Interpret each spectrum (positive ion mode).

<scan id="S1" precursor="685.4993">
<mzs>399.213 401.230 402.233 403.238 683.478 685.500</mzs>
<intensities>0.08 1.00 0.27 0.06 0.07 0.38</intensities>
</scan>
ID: Best ion formula, uncertain: C40H70NaO7+. It comes off at 9.3 min.
Fragment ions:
399.213 C22H32NaO5+
401.230 C22H34NaO5+
685.500 precursor

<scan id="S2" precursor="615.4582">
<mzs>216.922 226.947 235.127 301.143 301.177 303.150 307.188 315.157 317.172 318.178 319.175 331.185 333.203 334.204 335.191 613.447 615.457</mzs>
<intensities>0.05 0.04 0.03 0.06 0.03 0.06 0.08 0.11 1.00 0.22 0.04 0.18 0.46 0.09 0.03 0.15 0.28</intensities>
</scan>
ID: Best ion formula, uncertain: C36H64NaO6+. It comes off at 9.2 min.
Possible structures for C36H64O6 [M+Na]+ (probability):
CCCCCCCCCCCC=CCCC(O)C(O)CCC(O)C1CCC(CCCCCCCC2=CC(C)OC2=O)O1 (0.17)
CCCCCCCCCCC(O)C1CCC(C2CCC(C(O)CCCCCCCCCCCC3=CC(C)OC3=O)O2)O1 (0.09)
calamistrin E, CCCCCCCCCC=CCCC(O)C1CCC(C(O)CCCCCCCCCC(O)CCC2=CC(C)OC2=O)O1 (0.08)
CCCCCCCCCCC(O)C1CCC(C2CCC(C(O)CCCCCCCCC(O)CC3=CC(C)OC3=O)C2)O1 (0.06)
none of these (0.60)
Fragment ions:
307.188 C16H28NaO4+
315.157 C17H24NaO4+
317.172 C17H26NaO4+
333.203 C18H30NaO4+
615.457 precursor

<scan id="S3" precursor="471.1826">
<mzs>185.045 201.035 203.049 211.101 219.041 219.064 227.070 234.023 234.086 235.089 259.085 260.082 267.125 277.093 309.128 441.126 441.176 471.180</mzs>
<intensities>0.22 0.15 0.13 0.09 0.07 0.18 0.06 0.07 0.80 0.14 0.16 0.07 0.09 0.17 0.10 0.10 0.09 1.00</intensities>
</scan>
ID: Mass differences fit CH2O to 441.176. It comes off at 2.8 min.

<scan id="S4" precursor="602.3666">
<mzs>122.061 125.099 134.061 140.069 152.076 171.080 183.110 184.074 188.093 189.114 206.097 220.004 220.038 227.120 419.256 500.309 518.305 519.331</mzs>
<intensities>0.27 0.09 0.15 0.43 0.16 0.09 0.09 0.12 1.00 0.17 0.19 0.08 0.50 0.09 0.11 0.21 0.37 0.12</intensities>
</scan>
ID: Low-mass fragments fit 122.061 C7H8NO+. It comes off at 5.8 min.

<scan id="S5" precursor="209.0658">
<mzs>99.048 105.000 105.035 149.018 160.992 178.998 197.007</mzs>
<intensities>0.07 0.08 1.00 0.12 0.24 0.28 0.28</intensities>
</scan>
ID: Possibly a dimer of the ion at 105.035. Ranked ion formulas (unconfirmed): C8H9N4O3+ 0.10. It comes off at 6.3 min.

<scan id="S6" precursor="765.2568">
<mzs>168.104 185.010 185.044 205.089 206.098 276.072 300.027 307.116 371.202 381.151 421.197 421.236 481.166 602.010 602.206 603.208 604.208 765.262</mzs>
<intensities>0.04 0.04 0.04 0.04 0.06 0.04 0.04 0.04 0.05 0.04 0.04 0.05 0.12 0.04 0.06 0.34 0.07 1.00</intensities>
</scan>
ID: Tentatively Eleutheroside E, COc1cc(C2OCC3C(c4cc(OC)c(OC5OC(CO)C(O)C(O)C5O)c(OC)c4)OCC23)cc(OC)c1OC1OC(CO)C(O)C(O)C1O or a related isomer (C34H46O18, [M+Na]+). It comes off at 3.0 min.
Possible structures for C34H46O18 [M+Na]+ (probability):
Eleutheroside E, COc1cc(C2OCC3C(c4cc(OC)c(OC5OC(CO)C(O)C(O)C5O)c(OC)c4)OCC23)cc(OC)c1OC1OC(CO)C(O)C(O)C1O (0.58)
none of these (0.42)
Fragment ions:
185.010 C7H5O6+
185.044 C8H9O5+
300.027 C15H8O7+•
421.197 C24H30NaO5+
481.166 C21H30NaO11+
604.208 C28H37NaO13+•
765.262 precursor

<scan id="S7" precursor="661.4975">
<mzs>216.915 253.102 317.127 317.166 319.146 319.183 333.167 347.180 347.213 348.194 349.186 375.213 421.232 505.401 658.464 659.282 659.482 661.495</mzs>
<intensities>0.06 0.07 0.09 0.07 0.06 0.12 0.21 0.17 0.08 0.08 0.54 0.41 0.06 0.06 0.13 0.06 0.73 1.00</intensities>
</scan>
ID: Ranked ion formulas (unconfirmed): C35H69N2O9+ 0.09. It comes off at 9.4 min.

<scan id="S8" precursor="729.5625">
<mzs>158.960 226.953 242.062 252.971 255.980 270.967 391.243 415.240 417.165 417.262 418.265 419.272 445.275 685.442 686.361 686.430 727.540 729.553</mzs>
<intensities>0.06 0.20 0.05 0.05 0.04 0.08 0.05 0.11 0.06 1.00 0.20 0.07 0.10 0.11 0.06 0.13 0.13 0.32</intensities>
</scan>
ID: Best ion formula, uncertain: C45H77O7+. It comes off at 10.7 min.
Fragment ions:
391.243 C30H31+
417.262 C25H37O5+

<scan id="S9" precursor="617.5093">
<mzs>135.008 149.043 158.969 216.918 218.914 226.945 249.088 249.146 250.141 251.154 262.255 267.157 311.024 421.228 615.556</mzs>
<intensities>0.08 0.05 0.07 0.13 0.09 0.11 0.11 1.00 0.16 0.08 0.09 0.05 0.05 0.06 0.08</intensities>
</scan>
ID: Ranked ion formulas (unconfirmed): C34H69N2O7+ 0.18. It comes off at 10.9 min.

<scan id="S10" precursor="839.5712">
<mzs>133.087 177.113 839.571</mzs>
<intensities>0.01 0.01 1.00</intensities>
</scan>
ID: Best ion formula, uncertain: C41H84NaO15+. It comes off at 6.8 min.
Possible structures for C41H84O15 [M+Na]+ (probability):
CCCCCCCCCCCCCOCCOCCOCCOCCOCCOCCOCCOCCOCCOCCOCCOCCOCCOCCO (0.47)
CC(C)CCCCCCCCCCOCCOCCOCCOCCOCCOCCOCCOCCOCCOCCOCCOCCOCCOCCO (0.05)
none of these (0.48)
Fragment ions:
133.087 C6H13O3+
177.113 C8H17O4+
839.571 precursor

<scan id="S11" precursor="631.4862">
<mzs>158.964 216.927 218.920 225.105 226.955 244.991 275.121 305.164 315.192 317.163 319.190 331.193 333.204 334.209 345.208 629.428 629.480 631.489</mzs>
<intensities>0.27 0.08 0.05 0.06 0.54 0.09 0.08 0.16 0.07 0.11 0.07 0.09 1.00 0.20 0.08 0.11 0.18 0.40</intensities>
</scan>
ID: Best ion formula, uncertain: C39H67O6+. This scan alone may not settle the call. It comes off at 9.8 min.

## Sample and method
Source given for the study: animalia
MS platform: maXis
Preparation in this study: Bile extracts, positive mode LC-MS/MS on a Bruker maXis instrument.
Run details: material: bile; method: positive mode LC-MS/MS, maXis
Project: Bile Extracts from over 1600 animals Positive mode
